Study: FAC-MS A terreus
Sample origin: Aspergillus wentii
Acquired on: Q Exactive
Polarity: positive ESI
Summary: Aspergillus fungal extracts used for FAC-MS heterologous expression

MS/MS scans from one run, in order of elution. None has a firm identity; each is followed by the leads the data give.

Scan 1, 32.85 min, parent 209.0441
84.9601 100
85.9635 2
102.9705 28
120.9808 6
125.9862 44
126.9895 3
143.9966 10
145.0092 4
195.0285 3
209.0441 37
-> Likely inorganic or metal-containing ion.

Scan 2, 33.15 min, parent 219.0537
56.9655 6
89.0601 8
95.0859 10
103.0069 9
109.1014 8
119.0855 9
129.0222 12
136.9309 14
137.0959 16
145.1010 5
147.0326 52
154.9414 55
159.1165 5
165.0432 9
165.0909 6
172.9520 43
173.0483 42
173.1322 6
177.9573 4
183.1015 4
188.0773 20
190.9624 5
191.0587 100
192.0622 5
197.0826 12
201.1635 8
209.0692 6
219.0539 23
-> Small ions: 89.0601 C4H9O2+. No formula scored well. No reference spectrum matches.

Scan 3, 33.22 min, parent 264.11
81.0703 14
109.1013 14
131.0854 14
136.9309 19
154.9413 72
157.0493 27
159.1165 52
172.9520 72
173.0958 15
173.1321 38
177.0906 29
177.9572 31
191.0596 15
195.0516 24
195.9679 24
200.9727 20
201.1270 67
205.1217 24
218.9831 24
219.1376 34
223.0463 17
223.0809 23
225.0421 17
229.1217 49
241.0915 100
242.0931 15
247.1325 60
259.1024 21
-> Small ions: 159.1165 C12H15+, 131.0854 C10H11+, 109.1013 C8H13+. No formula scored well. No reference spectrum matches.

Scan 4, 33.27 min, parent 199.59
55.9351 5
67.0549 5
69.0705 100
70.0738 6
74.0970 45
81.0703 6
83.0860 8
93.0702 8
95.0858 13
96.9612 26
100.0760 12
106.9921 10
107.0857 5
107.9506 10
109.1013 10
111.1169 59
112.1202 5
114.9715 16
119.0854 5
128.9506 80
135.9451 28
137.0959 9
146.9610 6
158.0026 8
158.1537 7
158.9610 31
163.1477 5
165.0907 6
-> No formula scored well. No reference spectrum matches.

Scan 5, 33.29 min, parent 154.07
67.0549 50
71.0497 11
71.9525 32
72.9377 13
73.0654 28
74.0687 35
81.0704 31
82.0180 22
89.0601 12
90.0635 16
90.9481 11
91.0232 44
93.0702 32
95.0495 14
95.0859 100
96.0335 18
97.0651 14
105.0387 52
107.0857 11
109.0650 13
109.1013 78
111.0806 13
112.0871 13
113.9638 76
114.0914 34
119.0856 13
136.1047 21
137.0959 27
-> Small ions: 107.0857 C8H11+, 95.0859 C7H11+, 93.0702 C7H9+, 89.0601 C4H9O2+. No formula scored well. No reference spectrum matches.

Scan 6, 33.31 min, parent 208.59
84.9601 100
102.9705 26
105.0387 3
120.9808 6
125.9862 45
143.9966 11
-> Likely inorganic or metal-containing ion.

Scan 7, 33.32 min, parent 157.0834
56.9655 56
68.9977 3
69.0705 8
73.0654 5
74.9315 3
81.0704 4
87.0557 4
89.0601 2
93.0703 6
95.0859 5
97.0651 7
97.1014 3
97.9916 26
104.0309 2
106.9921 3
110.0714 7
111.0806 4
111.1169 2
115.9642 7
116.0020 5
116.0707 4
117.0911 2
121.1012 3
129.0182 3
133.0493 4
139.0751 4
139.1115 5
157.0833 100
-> Small ions: 116.0707 C5H10NO2+, 110.0714 C5H8N3+. No formula scored well. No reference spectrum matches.

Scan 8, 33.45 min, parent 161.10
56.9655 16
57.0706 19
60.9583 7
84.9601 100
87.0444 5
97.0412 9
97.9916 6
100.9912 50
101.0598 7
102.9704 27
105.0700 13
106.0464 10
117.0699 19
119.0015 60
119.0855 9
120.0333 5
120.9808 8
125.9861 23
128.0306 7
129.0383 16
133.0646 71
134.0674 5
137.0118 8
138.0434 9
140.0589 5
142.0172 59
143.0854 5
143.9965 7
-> No formula scored well. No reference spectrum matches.

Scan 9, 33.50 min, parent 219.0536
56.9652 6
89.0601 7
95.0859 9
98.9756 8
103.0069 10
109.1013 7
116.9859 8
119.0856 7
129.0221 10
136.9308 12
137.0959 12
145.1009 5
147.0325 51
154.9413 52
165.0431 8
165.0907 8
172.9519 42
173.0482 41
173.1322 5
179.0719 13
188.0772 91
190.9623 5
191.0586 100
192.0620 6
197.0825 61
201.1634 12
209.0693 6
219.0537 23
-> No formula scored well. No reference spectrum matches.

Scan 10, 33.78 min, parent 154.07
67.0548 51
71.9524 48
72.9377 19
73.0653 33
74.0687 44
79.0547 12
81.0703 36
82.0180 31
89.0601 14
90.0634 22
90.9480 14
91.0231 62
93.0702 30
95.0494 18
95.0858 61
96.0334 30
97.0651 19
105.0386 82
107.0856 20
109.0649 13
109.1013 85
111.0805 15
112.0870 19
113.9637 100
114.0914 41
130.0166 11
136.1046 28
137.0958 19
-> Small ions: 107.0856 C8H11+, 95.0858 C7H11+, 93.0702 C7H9+, 89.0601 C4H9O2+. No formula scored well. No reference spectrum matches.

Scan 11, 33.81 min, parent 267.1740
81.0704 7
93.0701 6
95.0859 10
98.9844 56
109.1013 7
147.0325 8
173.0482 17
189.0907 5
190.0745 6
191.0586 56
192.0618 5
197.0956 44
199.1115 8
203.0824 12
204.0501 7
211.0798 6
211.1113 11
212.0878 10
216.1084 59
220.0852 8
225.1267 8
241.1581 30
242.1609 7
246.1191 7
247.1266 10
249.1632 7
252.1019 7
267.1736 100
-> Small ions: 109.1013 C8H13+, 95.0859 C7H11+, 93.0701 C7H9+. No formula scored well. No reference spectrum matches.

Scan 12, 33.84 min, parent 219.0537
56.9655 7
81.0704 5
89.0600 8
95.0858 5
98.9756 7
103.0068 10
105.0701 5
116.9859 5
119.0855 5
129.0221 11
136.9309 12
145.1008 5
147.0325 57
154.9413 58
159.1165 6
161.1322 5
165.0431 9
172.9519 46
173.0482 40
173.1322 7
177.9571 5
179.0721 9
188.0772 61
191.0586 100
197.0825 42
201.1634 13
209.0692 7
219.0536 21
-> Small ions: 89.0600 C4H9O2+. No formula scored well. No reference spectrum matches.

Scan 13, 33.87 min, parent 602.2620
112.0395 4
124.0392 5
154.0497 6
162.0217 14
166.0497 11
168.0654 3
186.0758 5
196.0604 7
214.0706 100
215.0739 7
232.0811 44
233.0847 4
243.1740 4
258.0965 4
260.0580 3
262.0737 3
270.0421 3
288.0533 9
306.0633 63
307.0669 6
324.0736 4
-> Small ions: 154.0497 C7H8NO3+, 124.0392 C6H6NO2+. No formula scored well. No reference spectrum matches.

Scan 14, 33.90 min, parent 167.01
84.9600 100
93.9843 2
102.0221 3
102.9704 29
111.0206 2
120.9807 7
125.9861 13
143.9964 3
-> Reads as calcium adduct ion (CaC3H8N2O2Na+).

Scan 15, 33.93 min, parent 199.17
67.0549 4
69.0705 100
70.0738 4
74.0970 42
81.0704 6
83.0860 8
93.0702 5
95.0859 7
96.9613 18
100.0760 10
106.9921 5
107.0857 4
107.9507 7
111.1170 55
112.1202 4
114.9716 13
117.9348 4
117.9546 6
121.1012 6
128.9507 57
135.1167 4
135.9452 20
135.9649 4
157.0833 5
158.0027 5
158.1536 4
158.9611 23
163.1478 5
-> Small ions: 111.1170 C8H15+, 95.0859 C7H11+. No formula scored well. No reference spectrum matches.

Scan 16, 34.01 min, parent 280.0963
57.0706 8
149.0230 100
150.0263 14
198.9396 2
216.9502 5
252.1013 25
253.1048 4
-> No formula scored well. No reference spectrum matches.

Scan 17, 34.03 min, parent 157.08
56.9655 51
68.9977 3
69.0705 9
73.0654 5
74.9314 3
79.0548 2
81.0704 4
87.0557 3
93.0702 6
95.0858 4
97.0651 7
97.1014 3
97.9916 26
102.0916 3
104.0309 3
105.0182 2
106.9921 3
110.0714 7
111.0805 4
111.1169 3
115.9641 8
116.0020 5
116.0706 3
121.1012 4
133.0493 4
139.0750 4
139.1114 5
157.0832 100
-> Small ions: 97.1014 C7H13+, 95.0858 C7H11+, 93.0702 C7H9+. No formula scored well. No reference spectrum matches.

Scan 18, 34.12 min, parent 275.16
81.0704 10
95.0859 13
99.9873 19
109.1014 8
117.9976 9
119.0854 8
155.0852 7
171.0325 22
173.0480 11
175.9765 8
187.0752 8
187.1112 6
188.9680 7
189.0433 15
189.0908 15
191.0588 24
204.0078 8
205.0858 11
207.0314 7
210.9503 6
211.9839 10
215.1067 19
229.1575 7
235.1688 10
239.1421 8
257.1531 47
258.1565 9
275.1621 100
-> Small ions: 119.0854 C9H11+, 109.1014 C8H13+, 95.0859 C7H11+. No formula scored well. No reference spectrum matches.

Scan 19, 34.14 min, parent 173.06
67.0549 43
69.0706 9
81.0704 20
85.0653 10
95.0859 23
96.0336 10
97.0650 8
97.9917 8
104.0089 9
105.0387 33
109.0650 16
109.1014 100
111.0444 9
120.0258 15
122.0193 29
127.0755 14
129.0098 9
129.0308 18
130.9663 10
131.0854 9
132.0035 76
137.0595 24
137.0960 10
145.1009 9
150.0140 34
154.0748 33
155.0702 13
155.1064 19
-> Small ions: 109.0650 C7H9O+, 97.0650 C6H9O+, 95.0859 C7H11+. No formula scored well. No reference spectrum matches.
